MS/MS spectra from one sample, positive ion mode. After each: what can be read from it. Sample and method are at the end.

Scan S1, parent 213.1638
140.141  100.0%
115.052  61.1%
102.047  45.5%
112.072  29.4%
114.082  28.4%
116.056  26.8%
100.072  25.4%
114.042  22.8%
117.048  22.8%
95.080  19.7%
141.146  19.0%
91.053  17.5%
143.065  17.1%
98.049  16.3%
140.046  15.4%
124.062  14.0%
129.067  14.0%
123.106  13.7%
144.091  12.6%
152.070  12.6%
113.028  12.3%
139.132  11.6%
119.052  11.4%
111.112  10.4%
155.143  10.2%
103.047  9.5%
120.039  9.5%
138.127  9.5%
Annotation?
Best ion formula, uncertain: C16H21+. Much of the strong signal is not assigned to this ion. Retention time: 559 s.

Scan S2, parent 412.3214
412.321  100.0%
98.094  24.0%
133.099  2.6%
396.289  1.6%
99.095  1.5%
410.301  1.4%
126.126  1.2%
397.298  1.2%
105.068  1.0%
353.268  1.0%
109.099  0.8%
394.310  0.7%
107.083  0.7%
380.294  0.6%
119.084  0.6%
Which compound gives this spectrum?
The ion is C27H42NO2+. Retention time: 670 s.

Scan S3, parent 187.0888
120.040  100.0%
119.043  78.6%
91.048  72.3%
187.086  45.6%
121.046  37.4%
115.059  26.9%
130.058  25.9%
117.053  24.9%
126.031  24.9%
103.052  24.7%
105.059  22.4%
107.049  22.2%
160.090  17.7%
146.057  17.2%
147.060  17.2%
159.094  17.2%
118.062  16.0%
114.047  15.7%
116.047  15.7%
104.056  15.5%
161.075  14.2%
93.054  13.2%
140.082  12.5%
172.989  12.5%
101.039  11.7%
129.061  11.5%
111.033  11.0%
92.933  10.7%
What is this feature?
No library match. No formula scored well. Neutral losses: CO to 159.094. Retention time: 622 s.

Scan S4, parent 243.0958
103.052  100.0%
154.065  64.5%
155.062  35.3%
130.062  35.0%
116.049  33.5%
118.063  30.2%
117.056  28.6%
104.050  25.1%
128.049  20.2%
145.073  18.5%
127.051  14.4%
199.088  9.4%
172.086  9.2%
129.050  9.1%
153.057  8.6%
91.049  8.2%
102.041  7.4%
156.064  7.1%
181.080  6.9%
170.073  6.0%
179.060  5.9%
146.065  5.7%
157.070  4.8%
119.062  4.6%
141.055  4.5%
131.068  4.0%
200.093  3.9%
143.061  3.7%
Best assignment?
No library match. No formula scored well. By mass alone: 128.049 C9H6N+, 116.049 C8H6N+, 104.050 C7H6N+. Retention time: 586 s.

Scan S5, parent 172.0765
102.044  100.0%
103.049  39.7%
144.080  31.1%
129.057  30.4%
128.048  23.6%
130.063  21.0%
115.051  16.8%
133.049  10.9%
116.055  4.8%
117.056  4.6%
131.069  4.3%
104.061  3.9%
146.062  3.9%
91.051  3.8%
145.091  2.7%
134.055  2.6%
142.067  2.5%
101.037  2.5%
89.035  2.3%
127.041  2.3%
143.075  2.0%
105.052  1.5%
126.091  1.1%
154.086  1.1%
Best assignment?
Best ion formula, uncertain: C11H10NO+. This spectrum alone may not be enough to confirm it. Much of the strong signal is not assigned to this ion. Retention time: 612 s.

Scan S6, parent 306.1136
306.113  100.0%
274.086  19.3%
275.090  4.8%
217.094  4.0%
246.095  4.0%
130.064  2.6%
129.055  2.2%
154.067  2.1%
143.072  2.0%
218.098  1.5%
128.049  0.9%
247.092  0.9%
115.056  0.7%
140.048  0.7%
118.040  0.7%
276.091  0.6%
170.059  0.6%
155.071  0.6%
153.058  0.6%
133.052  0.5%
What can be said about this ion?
Best ion formula, uncertain: C19H16NO3+. Estimated probability 0.51. Retention time: 662 s.
Peak assignments: 128.049 = C9H6N+ (C10H10O3 lost); 129.055 = C6H9O3+ (C13H7N lost); 130.064 = C9H8N+ (C10H8O3 lost); 143.072 = C10H9N+•; 274.086 = C18H12NO2+ (CH4O lost); 306.113 = precursor

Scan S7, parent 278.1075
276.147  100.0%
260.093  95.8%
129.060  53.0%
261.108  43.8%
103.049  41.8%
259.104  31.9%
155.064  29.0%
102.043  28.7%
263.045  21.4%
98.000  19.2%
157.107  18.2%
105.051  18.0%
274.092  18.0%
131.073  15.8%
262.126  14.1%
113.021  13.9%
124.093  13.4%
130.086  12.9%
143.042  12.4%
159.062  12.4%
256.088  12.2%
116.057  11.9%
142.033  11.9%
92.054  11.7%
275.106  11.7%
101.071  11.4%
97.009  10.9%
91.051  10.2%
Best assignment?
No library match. No formula scored well. By mass alone: 130.086 C6H12NO2+, 103.049 C3H7N2O2+. Retention time: 654 s.

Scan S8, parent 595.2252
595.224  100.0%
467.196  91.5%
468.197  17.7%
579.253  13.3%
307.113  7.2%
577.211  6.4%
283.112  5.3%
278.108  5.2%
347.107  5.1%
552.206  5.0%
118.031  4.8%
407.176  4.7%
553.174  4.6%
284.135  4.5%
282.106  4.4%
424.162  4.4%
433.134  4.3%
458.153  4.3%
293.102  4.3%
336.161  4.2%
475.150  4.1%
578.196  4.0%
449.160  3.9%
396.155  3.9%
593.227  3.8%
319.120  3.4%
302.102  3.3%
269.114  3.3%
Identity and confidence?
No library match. Ranked ion formulas (unconfirmed): C35H35N2O5S+, score 0.39; C27H39N4O7S2+, score 0.36; C29H36N2NaO10+, score 0.12. Retention time: 564 s.

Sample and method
Source: Streptomyces
Instrument: micrOTOF-Q II
Sample metadata: medium: A1 liquid medium; method: C18 reverse phase, ESI positive, micrOTOF-Q II; insecticidal activity class: C; setting: deep sea; material: bacterial culture extract; extract: ethyl acetate
Study: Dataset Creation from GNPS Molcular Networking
